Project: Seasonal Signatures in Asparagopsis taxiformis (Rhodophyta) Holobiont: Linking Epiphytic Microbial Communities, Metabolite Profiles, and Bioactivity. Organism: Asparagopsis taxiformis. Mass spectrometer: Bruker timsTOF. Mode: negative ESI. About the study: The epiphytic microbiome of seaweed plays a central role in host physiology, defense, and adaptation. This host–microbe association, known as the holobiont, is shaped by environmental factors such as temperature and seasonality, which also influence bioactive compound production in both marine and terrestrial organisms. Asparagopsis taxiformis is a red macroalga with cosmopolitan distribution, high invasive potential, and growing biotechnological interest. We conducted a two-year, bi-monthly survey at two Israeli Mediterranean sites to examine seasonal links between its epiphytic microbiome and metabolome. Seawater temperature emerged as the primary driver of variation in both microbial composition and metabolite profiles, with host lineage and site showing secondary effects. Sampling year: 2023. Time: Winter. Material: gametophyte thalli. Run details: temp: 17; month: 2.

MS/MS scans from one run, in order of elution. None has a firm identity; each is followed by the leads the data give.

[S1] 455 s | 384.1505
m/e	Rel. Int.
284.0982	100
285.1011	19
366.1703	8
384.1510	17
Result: Ion formula probably C19H22N5O2S-. Estimated probability 0.61.
Peak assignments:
m/z 284.0982 C14H14N5S- (C5H8O2 lost)
m/z 384.1510 precursor

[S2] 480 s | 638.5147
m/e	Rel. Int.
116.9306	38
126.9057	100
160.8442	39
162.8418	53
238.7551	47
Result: Reads as inorganic or metal-containing ion. Estimated probability 0.80.

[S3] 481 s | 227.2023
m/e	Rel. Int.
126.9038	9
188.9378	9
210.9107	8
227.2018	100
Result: Ion formula probably C14H27O2-.

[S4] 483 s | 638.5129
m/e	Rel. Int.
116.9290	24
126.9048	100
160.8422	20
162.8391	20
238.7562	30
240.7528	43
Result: Reads as inorganic or metal-containing ion. Estimated probability 0.80.

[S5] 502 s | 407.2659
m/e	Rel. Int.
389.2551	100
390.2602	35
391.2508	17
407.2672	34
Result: Ion formula probably C20H39O8-. A better scan would help confirm this. Estimated probability 0.80.
Peak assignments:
m/z 389.2551 C20H37O7- (H2O lost)
m/z 407.2672 precursor

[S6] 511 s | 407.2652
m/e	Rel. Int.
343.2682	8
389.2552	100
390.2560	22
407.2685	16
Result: Ion formula probably C20H39O8-. Estimated probability 0.51.
Peak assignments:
m/z 389.2552 C20H37O7- (H2O lost)
m/z 407.2685 precursor

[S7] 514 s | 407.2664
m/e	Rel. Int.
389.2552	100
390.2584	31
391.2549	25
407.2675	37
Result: Ion formula probably C20H39O8-. A better scan would help confirm this. Estimated probability 0.79.
Peak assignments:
m/z 389.2552 C20H37O7- (H2O lost)
m/z 407.2675 precursor

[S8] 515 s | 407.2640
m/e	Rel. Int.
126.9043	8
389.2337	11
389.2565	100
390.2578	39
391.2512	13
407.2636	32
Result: Ion formula probably C24H39O3S-. A better scan would help confirm this.

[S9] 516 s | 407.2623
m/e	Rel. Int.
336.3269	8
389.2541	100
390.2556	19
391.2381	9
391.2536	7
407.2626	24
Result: Ion formula probably C24H39O3S-. A better scan would help confirm this.

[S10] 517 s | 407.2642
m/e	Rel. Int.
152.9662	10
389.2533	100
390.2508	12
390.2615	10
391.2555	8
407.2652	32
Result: Ion formula probably C24H39O3S-. A better scan would help confirm this. Estimated probability 0.74.
Peak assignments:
m/z 389.2533 C24H37O2S- (H2O lost)
m/z 407.2652 precursor

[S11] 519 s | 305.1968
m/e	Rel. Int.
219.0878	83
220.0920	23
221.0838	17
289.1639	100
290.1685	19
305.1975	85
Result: Ion formula probably C15H29O6-. A better scan would help confirm this.

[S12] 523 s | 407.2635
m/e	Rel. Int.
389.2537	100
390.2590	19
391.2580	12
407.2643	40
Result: Ion formula probably C20H39O8-. A better scan would help confirm this. Estimated probability 0.79.
Peak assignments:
m/z 389.2537 C20H37O7- (H2O lost)
m/z 407.2643 precursor

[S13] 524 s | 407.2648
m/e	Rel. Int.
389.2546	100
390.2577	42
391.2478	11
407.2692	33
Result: Ion formula probably C20H39O8-. A better scan would help confirm this. Estimated probability 0.79.
Peak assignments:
m/z 389.2546 C20H37O7- (H2O lost)
m/z 407.2692 precursor

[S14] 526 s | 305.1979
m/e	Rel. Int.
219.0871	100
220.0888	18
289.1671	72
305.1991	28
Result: Ion formula probably C15H29O6-. A better scan would help confirm this. Estimated probability 0.79.
Peak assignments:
m/z 219.0871 C9H15O6- (C6H14 lost)
m/z 305.1991 precursor

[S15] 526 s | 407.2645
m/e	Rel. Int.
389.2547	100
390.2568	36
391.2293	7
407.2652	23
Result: Ion formula probably C20H39O8-. A better scan would help confirm this. Estimated probability 0.82.
Peak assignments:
m/z 389.2547 C20H37O7- (H2O lost)
m/z 407.2652 precursor

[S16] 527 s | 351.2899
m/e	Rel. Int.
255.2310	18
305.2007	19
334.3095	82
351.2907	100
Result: Ion formula probably C22H39O3-. A better scan would help confirm this.
